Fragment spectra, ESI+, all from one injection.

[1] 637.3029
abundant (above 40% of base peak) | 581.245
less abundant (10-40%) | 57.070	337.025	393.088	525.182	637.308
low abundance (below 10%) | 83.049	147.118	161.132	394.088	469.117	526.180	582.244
Best ion formula, uncertain: C33H51O8P2+. tR 13.6 min.
Peak assignments: 637.308 C33H51O8P2+ (precursor); 581.245 C29H43O8P2+ loss of C4H8; 525.182 C25H35O8P2+ loss of C8H16; 469.117 C21H27O8P2+ loss of C12H24; 393.088 C15H23O8P2+; 83.049 C5H7O+; 57.070 C4H9+
Possible structures for C33H50O8P2 [M+H]+ (probability): CC(C)(C)c1ccc(OP2(=O)OCC3(CO2)COP(=O)(Oc2ccc(C(C)(C)C)cc2C(C)(C)C)OC3)c(C(C)(C)C)c1: 47%; something else: 53%

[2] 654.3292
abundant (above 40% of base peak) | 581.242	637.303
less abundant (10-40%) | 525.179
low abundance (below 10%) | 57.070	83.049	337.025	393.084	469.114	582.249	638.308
Tentatively CC(C)(C)c1ccc(OP2(=O)OCC3(CO2)COP(=O)(Oc2ccc(C(C)(C)C)cc2C(C)(C)C)OC3)c(C(C)(C)C)c1 (C33H50O8P2, [M+NH4]+). This scan alone may not settle the call. tR 13.6 min.
Peak assignments: 637.303 C33H51O8P2+ loss of NH3; 581.242 C29H43O8P2+ loss of C4H11N; 525.179 C25H35O8P2+ loss of C8H19N; 83.049 C5H7O+; 57.070 C4H9+
Possible structures for C33H50O8P2 [M+NH4]+ (probability): CC(C)(C)c1ccc(OP2(=O)OCC3(CO2)COP(=O)(Oc2ccc(C(C)(C)C)cc2C(C)(C)C)OC3)c(C(C)(C)C)c1: 60%; something else: 40%

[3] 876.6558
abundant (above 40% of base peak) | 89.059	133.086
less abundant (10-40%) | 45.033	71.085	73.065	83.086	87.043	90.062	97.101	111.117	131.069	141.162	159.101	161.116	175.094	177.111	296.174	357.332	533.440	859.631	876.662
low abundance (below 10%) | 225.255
[M+NH4]+ of C44H90O15; a weak lead is CCCCCCCCCCCCCCCCOCCOCCOCCOCCOCCOCCOCCOCCOCCOCCOCCOCCOCCOCCO or something close to it. Class: Organooxygen compounds. This scan alone may not settle the call. tR 14.2 min.
Peak assignments: 876.662 C44H94NO15+ (precursor); 177.111 C8H17O4+; 159.101 C8H15O3+; 133.086 C6H13O3+; 111.117 C8H15+; 97.101 C7H13+; 89.059 C4H9O2+; 83.086 C6H11+; 73.065 C4H9O+; 71.085 C5H11+; 45.033 C2H5O+
Possible structures for C44H90O15 [M+NH4]+ (probability): CCCCCCCCCCCCCCCCOCCOCCOCCOCCOCCOCCOCCOCCOCCOCCOCCOCCOCCOCCO: 34%; something else: 66%

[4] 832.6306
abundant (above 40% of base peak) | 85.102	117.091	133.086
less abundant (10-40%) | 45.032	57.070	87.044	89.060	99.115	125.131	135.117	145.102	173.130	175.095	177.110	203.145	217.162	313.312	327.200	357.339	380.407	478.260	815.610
Best ion formula, uncertain: C42H90NO14+. tR 14.3 min.
Peak assignments: 815.610 C42H87O14+ loss of NH3; 357.339 C25H43N+•; 327.200 C14H31O8+; 145.102 C11H13+; 135.117 C10H15+; 133.086 C6H13O3+; 117.091 C6H13O2+; 89.060 C4H9O2+; 87.044 C4H7O2+; 57.070 C4H9+

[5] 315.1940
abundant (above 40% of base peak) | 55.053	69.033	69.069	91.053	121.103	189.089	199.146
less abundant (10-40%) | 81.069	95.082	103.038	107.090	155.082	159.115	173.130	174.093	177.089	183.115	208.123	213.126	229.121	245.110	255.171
Ion formula C20H27O3+; adduct and structure open. Some main peaks are unassigned, so the spectrum may be mixed. tR 14.3 min.

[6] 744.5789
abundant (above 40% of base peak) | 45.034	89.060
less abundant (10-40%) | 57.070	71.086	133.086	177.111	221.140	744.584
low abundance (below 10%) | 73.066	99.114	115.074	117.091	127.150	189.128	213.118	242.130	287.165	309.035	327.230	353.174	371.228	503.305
C38H82NO12+; most likely C38H78O12 as [M+NH4]+. No structure assigned. Class: Organooxygen compounds. tR 14.5 min.
Peak assignments: 744.584 C38H82NO12+ (precursor); 503.305 C22H47O12+; 371.228 C16H35O9+; 287.165 C18H23O3+; 189.128 C13H17O+; 133.086 C6H13O3+; 117.091 C6H13O2+; 89.060 C4H9O2+; 73.066 C4H9O+; 71.086 C5H11+; 57.070 C4H9+; 45.034 C2H5O+
Possible structures for C38H78O12 [M+NH4]+ (probability): CCCCCCCCCCCCCCCCOCCOCCOCCOCCOCCOCCOCCOCCOCCOCCOCCO: 45%; CCCCCCCCOCCOCCOCCOCCOCCOCCOCCOCCOCCOCCOCCOCCCCCCCC: 11%; CCCCCCCCCCOCCOCCOCCOCCOCCOCCOCCOCCOCCOCCOCCOCCCCCC: 4%; something else: 40%

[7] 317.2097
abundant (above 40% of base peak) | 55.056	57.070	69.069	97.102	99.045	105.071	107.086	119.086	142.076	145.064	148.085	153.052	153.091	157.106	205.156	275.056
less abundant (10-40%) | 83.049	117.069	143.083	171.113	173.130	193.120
Ion formula C20H29O3+; adduct and structure open. tR 14.5 min.

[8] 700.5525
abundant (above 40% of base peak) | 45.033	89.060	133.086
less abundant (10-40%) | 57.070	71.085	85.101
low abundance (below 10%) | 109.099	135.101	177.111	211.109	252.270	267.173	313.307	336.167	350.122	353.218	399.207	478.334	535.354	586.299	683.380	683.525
[M+NH4]+ of C36H74O11; a weak lead is CCCCCCCCCCCCCCCCOCCOCCOCCOCCOCCOCCOCCOCCOCCOCCO or something close to it. Class: Organooxygen compounds. tR 14.6 min.
Peak assignments: 353.218 C16H33O8+; 177.111 C8H17O4+; 133.086 C6H13O3+; 89.060 C4H9O2+; 85.101 C6H13+; 71.085 C5H11+; 57.070 C4H9+; 45.033 C2H5O+
Possible structures for C36H74O11 [M+NH4]+ (probability): CCCCCCCCCCCCCCCCOCCOCCOCCOCCOCCOCCOCCOCCOCCOCCO: 53%; something else: 47%

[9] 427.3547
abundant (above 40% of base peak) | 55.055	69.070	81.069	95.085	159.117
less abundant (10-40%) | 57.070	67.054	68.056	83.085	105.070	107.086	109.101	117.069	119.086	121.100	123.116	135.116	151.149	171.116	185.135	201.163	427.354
C29H47O2+; most likely C29H46O2 as [M+H]+. No structure assigned. Class: Steroids and steroid derivatives. tR 14.6 min.
Peak assignments: 427.354 C29H47O2+ (precursor); 159.117 C12H15+; 151.149 C11H19+; 135.116 C10H15+; 123.116 C9H15+; 119.086 C9H11+; 117.069 C9H9+; 109.101 C8H13+; 107.086 C8H11+; 105.070 C8H9+; 95.085 C7H11+; 83.085 C6H11+; 69.070 C5H9+; 67.054 C5H7+; 57.070 C4H9+

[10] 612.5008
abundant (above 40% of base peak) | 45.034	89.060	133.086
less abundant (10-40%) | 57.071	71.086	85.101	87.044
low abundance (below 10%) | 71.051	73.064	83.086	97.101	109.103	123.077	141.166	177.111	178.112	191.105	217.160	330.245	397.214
[M+NH4]+ of C32H66O9; a weak lead is CCCCCCCCCCCCCCCCOCCOCCOCCOCCOCCOCCOCCOCCO or something close to it. Class: Organooxygen compounds. tR 14.7 min.
Peak assignments: 87.044 C4H7O2+; 85.101 C6H13+; 83.086 C6H11+; 73.064 C4H9O+; 71.086 C5H11+; 57.071 C4H9+; 45.034 C2H5O+
Possible structures for C32H66O9 [M+NH4]+ (probability): CCCCCCCCCCCCCCCCOCCOCCOCCOCCOCCOCCOCCOCCO: 66%; something else: 34%

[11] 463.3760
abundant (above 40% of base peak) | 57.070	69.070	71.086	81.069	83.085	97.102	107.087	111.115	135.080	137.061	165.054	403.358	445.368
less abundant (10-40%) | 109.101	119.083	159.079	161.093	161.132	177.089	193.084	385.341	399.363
Probably MG 26:4, C29H50O4, as [M+H]+. tR 14.7 min.
Peak assignments: 445.368 C29H49O3+ loss of H2O; 403.358 C27H47O2+ loss of C2H4O2; 399.363 C28H47O+ loss of CH2O2 + H2O; 165.054 C9H9O3+; 161.132 C12H17+; 135.080 C9H11O+; 109.101 C8H13+; 97.102 C7H13+; 83.085 C6H11+; 81.069 C6H9+; 71.086 C5H11+; 69.070 C5H9+; 57.070 C4H9+

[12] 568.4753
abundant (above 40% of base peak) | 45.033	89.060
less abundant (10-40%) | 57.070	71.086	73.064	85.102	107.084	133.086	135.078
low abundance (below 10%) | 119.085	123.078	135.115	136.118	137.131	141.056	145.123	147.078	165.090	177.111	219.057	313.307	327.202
[M+NH4]+ of C30H62O8; a weak lead is CCCCCCCCCCCCCCCCOCCOCCOCCOCCOCCOCCOCCO or something close to it. Class: Organooxygen compounds. tR 14.8 min.
Peak assignments: 327.202 C14H31O8+; 145.123 C8H17O2+; 119.085 C9H11+; 85.102 C6H13+; 73.064 C4H9O+; 71.086 C5H11+; 57.070 C4H9+; 45.033 C2H5O+
Possible structures for C30H62O8 [M+NH4]+ (probability): CCCCCCCCCCCCCCCCOCCOCCOCCOCCOCCOCCOCCO: 52%; something else: 48%

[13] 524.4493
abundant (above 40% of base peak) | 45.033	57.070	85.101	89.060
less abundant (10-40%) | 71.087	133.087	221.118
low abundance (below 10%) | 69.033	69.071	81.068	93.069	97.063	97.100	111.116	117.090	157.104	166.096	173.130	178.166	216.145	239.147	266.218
C28H62NO7+; most likely C28H58O7 as [M+NH4]+. No structure assigned. tR 14.8 min.
Peak assignments: 117.090 C6H13O2+; 111.116 C8H15+; 93.069 C7H9+; 85.101 C6H13+; 71.087 C5H11+; 57.070 C4H9+; 45.033 C2H5O+
Possible structures for C28H58O7 [M+NH4]+ (probability): CCCCCCCCCCCCCCCCOCCOCCOCCOCCOCCOCCO: 47%; something else: 53%

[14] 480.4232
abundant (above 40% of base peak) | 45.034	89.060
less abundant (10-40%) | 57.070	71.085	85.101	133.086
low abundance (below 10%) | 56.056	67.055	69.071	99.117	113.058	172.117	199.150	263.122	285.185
C26H58NO6+; most likely C26H54O6 as [M+NH4]+. No structure assigned. Class: Organooxygen compounds. tR 14.9 min.
Peak assignments: 99.117 C7H15+; 85.101 C6H13+; 71.085 C5H11+; 69.071 C5H9+; 57.070 C4H9+; 45.034 C2H5O+
Possible structures for C26H54O6 [M+NH4]+ (probability): 2-[2-[2-[2-(2-hexadecoxyethoxy)ethoxy]ethoxy]ethoxy]ethanol, CCCCCCCCCCCCCCCCOCCOCCOCCOCCOCCO: 30%; something else: 70%

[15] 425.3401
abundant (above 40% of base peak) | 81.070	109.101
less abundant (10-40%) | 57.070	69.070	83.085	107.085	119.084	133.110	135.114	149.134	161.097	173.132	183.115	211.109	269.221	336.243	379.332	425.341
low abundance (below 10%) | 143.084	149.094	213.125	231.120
Best ion formula, uncertain: C29H45O2+. tR 14.9 min.
Peak assignments: 425.341 C29H45O2+ (precursor); 173.132 C13H17+; 161.097 C11H13O+; 149.134 C11H17+; 109.101 C8H13+; 107.085 C8H11+; 83.085 C6H11+; 81.070 C6H9+; 69.070 C5H9+; 57.070 C4H9+
Possible structures for C29H44O2 [M+H]+ (probability): C=C(C)C(C=CC(C)C1CCC2C3C(=O)C=C4CC(O)CCC4(C)C3CCC12C)CC: 13%; C=C(C)C(C=CC(C)C1CCC2C3CC(=O)C4CC(=O)CCC4(C)C3CCC12C)CC: 5%; CC(C)=CCCC(C)C1CCC2C3CC=C4C(C)(CC(=O)C(O)C45CC5)C3CCC12C: 3%; something else: 79%

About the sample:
Sample origin: Sandwithia guyanensis
Instrument: 6520 Quadrupole Time-of-Flight LC/MS
Preparation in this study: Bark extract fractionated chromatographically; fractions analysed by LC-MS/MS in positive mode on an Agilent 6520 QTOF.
Sample: material: bark; fraction: F5
Study: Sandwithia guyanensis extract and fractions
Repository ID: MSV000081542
